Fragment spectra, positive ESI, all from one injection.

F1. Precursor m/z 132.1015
41.0381 ... 21.4 "C3H5+"
43.0536 ... 35.7 "C3H7+"
44.0492 ... 100.0 "C2H6N+"
69.0697 ... 28.1 "C5H9+"
73.0649 ... 4.5 "C4H9O+"
86.0960 ... 77.2 "C5H12N+"
What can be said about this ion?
Tentatively Isoleucine, CCC(C)C(N)C(=O)O or a related isomer (C6H13NO2, [M+H]+). Likely class: Carboxylic acids and derivatives. It comes off at 1.7 min.
Candidates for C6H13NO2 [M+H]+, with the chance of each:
  Isoleucine, CCC(C)C(N)C(=O)O (0.66)
  Leucine, CC(C)CC(N)C(=O)O (0.16)
  other (0.18)

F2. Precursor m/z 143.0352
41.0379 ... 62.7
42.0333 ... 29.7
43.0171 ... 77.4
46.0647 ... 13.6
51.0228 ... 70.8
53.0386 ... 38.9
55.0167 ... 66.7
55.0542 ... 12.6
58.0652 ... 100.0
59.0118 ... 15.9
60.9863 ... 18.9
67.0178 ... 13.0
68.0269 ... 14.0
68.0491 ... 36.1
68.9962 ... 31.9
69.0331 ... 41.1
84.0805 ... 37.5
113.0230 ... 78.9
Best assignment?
Small ions: 113.0230 C5H5O3+, 68.0491 C4H6N+, 67.0178 C4H3O+, 55.0542 C4H7+, 53.0386 C4H5+, 51.0228 C4H3+, 42.0333 C2H4N+, 41.0379 C3H5+. It comes off at 1.7 min.

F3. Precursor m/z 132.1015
41.0379 ... 17.3 "C3H5+"
43.0534 ... 23.7 "C3H7+"
44.0489 ... 100.0 "C2H6N+"
57.0566 ... 5.7
69.0693 ... 19.6 "C5H9+"
86.0963 ... 81.1 "C5H12N+"
Identity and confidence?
Tentatively Isoleucine, CCC(C)C(N)C(=O)O or a related isomer (C6H13NO2, [M+H]+). Likely class: Carboxylic acids and derivatives. It comes off at 1.7 min.
Candidates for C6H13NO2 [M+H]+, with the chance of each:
  Isoleucine, CCC(C)C(N)C(=O)O (0.66)
  Leucine, CC(C)CC(N)C(=O)O (0.16)
  other (0.18)

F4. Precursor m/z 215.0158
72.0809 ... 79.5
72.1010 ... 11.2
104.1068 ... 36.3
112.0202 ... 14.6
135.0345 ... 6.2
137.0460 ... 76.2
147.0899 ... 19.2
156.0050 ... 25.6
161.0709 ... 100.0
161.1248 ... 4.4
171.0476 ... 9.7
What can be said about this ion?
Ion formula probably C6H8NaO7+. A better scan would help confirm this. Some main peaks are unassigned, so the spectrum may be mixed. It comes off at 1.8 min.

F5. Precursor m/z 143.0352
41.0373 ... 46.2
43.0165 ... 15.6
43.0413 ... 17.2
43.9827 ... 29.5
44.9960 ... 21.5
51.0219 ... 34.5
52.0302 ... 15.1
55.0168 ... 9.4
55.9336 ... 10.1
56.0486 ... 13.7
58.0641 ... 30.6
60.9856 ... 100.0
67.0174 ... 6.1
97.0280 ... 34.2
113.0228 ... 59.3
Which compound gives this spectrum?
Small ions: 113.0228 C5H5O3+, 56.0486 C3H6N+, 51.0219 C4H3+. It comes off at 1.8 min.

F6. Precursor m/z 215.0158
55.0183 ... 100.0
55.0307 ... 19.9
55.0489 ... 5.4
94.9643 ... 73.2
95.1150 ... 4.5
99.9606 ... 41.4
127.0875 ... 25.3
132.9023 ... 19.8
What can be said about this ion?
Ion formula probably C6H8NaO7+. A better scan would help confirm this. Some main peaks are unassigned, so the spectrum may be mixed. It comes off at 1.8 min.

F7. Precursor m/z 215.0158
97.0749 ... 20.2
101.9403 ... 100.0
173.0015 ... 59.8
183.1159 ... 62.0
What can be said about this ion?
Ion formula probably C6H8NaO7+. A better scan would help confirm this. Some main peaks are unassigned, so the spectrum may be mixed. It comes off at 1.9 min.

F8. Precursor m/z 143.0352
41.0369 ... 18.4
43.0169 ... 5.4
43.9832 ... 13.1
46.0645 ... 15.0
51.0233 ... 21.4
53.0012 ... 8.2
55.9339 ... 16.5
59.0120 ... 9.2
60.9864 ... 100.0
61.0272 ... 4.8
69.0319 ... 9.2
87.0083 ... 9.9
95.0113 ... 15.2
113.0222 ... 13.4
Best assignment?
Small ions: 87.0083 C3H3O3+, 51.0233 C4H3+. It comes off at 1.9 min.

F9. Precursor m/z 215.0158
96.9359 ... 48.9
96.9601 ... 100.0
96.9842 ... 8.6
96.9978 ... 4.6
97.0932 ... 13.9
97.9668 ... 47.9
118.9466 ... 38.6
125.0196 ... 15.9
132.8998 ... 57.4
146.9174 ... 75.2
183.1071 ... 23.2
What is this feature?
Likely inorganic or metal-containing ion. It comes off at 1.9 min.

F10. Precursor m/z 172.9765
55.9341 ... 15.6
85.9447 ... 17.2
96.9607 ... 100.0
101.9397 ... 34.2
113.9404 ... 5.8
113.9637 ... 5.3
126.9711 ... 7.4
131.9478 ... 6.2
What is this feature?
Likely inorganic or metal-containing ion. It comes off at 2.0 min.

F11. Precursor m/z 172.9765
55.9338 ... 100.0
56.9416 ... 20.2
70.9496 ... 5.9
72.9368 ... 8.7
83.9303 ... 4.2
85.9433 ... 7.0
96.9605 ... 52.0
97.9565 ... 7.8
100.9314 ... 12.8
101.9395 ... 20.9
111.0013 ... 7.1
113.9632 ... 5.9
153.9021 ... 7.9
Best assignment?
Likely inorganic or metal-containing ion. It comes off at 2.0 min.

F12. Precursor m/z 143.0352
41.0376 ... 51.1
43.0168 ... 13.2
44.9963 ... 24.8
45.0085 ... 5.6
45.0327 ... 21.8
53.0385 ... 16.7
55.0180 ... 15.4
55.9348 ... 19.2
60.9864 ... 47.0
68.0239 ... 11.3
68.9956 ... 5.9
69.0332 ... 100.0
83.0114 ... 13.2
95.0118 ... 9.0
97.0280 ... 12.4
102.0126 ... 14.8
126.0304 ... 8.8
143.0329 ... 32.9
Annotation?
Small ions: 55.0180 C3H3O+, 53.0385 C4H5+, 41.0376 C3H5+. It comes off at 2.0 min.

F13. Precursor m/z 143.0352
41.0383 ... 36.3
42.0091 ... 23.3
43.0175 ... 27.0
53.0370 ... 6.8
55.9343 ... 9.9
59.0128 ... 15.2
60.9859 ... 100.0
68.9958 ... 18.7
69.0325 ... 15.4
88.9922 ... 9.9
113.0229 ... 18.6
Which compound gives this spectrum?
Small ions: 113.0229 C5H5O3+, 59.0128 C2H3O2+, 43.0175 C2H3O+, 41.0383 C3H5+. It comes off at 2.0 min.

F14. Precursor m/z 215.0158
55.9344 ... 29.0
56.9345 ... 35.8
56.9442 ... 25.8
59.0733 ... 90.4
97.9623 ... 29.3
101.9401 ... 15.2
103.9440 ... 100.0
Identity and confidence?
Likely inorganic or metal-containing ion. It comes off at 2.0 min.

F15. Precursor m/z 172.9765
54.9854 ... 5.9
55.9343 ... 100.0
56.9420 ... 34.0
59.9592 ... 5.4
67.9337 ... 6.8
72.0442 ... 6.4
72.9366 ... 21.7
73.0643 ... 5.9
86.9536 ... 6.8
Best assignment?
Likely inorganic or metal-containing ion. It comes off at 2.0 min.

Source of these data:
Organism or sample type: Aspergillus section Flavi
Instrument: Agilent Quadrupole Time-of-Flight LC/MS
Time: 7 days
Medium: Czapek yeast agar (CYA)
Material: agar culture plugs
Extract: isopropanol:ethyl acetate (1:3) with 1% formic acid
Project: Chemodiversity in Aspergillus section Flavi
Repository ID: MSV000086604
